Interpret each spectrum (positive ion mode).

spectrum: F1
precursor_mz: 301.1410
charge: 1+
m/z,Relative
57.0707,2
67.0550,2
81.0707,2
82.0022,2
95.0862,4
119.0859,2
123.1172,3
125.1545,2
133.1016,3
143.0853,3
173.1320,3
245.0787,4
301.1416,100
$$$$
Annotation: Best ion formula, uncertain: C16H22NaO4+. Confidence 0.84. Retention time: 405 s.
Peak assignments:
  57.0707 = C4H9+
  67.0550 = C5H7+
  81.0707 = C6H9+
  95.0862 = C7H11+
  119.0859 = C9H11+
  133.1016 = C10H13+
  143.0853 = C11H11+
  245.0787 = C12H14NaO4+ (loss of C4H8)
  301.1416 = precursor

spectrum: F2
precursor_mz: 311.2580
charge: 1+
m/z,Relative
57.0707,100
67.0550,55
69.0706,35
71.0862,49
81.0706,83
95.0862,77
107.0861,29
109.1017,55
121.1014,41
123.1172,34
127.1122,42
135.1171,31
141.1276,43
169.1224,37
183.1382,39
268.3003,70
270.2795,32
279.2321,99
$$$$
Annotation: Likely the lipid FA 18:2;O methyl ester (C19H34O3, [M+H]+). Confidence 0.75. Retention time: 470 s.
Peak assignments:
  57.0707 = C4H9+
  67.0550 = C5H7+
  69.0706 = C5H9+
  71.0862 = C5H11+
  81.0706 = C6H9+
  95.0862 = C7H11+
  107.0861 = C8H11+
  109.1017 = C8H13+
  121.1014 = C9H13+
  127.1122 = C8H15O+
  135.1171 = C10H15+
  141.1276 = C9H17O+
  169.1224 = C10H17O2+
  183.1382 = C11H19O2+

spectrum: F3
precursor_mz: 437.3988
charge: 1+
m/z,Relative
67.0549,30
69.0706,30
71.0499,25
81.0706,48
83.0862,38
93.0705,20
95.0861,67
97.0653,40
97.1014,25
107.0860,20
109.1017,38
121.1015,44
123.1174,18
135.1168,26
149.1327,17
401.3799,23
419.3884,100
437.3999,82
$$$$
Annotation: The ion is C28H53O3+. Confidence 0.97. Retention time: 530 s.
Peak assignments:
  67.0549 = C5H7+
  69.0706 = C5H9+
  71.0499 = C4H7O+
  81.0706 = C6H9+
  83.0862 = C6H11+
  93.0705 = C7H9+
  95.0861 = C7H11+
  97.0653 = C6H9O+
  97.1014 = C7H13+
  107.0860 = C8H11+
  109.1017 = C8H13+
  121.1015 = C9H13+
  135.1168 = C10H15+
  149.1327 = C11H17+
  401.3799 = C28H49O+ (loss of 2 H2O)
  437.3999 = precursor

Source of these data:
Sample origin: Homo sapiens
Mass spectrometer: Q Exactive
Study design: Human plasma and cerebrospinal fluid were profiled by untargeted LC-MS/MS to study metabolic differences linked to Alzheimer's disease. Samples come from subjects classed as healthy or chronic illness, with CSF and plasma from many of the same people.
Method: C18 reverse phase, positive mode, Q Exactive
Extract: methanol-water (4:1)
Clinical group: healthy
Material: cerebrospinal fluid
Data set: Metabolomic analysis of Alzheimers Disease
Tags: Alzheimer's, Plasma, CSF
